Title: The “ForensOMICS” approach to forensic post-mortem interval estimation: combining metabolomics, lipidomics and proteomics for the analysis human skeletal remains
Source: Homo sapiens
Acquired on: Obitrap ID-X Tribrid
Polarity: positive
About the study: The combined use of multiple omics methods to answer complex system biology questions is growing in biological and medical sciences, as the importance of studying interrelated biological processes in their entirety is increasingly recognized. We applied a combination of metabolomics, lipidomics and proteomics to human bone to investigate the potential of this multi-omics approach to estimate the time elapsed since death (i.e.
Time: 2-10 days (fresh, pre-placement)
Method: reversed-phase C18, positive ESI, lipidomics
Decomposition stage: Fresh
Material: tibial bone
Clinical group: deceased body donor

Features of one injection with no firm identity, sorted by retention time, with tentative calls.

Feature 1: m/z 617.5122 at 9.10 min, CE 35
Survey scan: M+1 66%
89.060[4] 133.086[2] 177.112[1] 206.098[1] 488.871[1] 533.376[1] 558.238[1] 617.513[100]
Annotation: Best ion formula, uncertain: C37H70NaO5+.

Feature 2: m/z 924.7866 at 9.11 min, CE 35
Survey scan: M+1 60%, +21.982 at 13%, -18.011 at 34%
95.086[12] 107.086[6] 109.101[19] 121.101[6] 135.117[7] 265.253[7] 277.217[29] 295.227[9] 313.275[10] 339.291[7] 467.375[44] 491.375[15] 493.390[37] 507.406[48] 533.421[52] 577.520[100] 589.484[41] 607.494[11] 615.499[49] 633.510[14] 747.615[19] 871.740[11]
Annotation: Best ion formula, uncertain: C55H106NO9+.
Fragment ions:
95.086 C7H11+
107.086 C8H11+
109.101 C8H13+
121.101 C9H13+
135.117 C10H15+
265.253 C18H33O+
277.217 C18H29O2+
295.227 C18H31O3+
313.275 C19H37O3+
339.291 C21H39O3+
467.375 C28H51O5+
491.375 C30H51O5+
493.390 C30H53O5+
507.406 C31H55O5+
577.520 C37H69O4+
607.494 C37H67O6+
871.740 C55H99O7+ (2 H2O + NH3 lost)

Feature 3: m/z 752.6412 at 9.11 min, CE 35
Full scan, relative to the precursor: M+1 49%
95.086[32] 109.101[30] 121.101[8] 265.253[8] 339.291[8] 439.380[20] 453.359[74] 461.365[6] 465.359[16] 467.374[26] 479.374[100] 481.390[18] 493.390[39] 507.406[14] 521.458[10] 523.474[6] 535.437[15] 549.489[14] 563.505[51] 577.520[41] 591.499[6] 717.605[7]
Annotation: Best ion formula, uncertain: C45H86NO7+.
Fragment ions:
95.086 C7H11+
109.101 C8H13+
121.101 C9H13+
265.253 C18H33O+
339.291 C21H39O3+
439.380 C27H51O4+
453.359 C27H49O5+
465.359 C28H49O5+
467.374 C28H51O5+
479.374 C29H51O5+
481.390 C29H53O5+
493.390 C30H53O5+
507.406 C31H55O5+
521.458 C33H61O4+
523.474 C33H63O4+
535.437 C33H59O5+
549.489 C35H65O4+
563.505 C36H67O4+
577.520 C37H69O4+
591.499 C37H67O5+
717.605 C45H81O6+ (H2O + NH3 lost)
